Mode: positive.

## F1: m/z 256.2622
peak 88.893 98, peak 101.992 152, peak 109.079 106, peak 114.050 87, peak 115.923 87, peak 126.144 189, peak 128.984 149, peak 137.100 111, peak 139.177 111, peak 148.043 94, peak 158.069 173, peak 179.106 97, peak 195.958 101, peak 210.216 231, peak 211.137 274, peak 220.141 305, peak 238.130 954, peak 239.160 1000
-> Tentative composition C16H34NO+. tR 0.1 min.

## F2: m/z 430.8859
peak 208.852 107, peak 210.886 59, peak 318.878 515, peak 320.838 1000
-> Likely inorganic or metal-containing ion. This scan alone may not settle the call. tR 0.1 min.

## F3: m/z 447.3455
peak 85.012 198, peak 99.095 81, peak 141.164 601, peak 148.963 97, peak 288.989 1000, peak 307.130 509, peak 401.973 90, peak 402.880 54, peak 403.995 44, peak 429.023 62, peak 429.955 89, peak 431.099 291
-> Tentative composition C28H47O4+. Much of the strong signal is not assigned to this ion. tR 0.2 min.

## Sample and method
Species: Mus musculus
Mass spectrometer: LTQ Orbitrap Velos
Study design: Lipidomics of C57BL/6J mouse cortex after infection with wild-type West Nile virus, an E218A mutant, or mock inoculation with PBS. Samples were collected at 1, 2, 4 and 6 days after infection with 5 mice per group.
Sample: method: LC-MS/MS lipidomics, positive mode, C18 150 mm; strain: C57BL/6J; extract: MPLEx chloroform/methanol, lipid phase; material: brain cortex; treatment: wild-type West Nile virus; time: 2 days
Dataset: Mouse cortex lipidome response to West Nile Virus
